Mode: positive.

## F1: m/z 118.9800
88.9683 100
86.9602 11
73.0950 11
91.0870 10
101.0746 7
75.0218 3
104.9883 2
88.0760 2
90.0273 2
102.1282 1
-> Likely inorganic or metal-containing ion. A better scan would help confirm this. (p = 0.78). Eluted at 0.3 min.

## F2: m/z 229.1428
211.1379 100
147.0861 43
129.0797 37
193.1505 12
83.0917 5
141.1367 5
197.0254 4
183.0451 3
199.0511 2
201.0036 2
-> Best ion formula, uncertain: C12H21O4+. A better scan would help confirm this. Some main peaks are unassigned, so the spectrum may be mixed. Eluted at 0.3 min.

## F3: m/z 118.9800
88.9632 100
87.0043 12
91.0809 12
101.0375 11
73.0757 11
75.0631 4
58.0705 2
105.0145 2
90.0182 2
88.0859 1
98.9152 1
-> Likely inorganic or metal-containing ion. A better scan would help confirm this. (p = 0.78). Eluted at 0.4 min.

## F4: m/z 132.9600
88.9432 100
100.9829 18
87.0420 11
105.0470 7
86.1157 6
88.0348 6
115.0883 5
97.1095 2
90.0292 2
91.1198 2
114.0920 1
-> Likely inorganic or metal-containing ion. A better scan would help confirm this. (p = 0.78). Eluted at 0.4 min.

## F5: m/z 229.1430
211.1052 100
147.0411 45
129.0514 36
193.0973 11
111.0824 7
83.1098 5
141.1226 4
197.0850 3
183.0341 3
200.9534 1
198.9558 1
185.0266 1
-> Best ion formula, uncertain: C12H21O4+. A better scan would help confirm this. Some main peaks are unassigned, so the spectrum may be mixed. Eluted at 0.4 min.

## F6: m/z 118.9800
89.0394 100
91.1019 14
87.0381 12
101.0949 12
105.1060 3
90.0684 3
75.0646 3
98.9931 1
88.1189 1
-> Likely inorganic or metal-containing ion. A better scan would help confirm this. (p = 0.78). Eluted at 0.4 min.

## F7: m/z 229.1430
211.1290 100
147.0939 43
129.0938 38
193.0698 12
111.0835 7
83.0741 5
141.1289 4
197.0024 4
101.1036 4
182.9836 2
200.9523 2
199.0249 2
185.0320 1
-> Best ion formula, uncertain: C12H21O4+. Eluted at 0.4 min.

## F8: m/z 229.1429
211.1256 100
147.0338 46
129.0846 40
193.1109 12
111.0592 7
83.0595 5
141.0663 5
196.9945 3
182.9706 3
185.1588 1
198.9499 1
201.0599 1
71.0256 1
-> Best ion formula, uncertain: C12H21O4+. A better scan would help confirm this. Some main peaks are unassigned, so the spectrum may be mixed. Eluted at 0.4 min.

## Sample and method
Sample origin: Homo sapiens
Mass spectrometer: LTQ Orbitrap Velos (Thermo Scientific)
Sample metadata: material: maternal plasma
Title: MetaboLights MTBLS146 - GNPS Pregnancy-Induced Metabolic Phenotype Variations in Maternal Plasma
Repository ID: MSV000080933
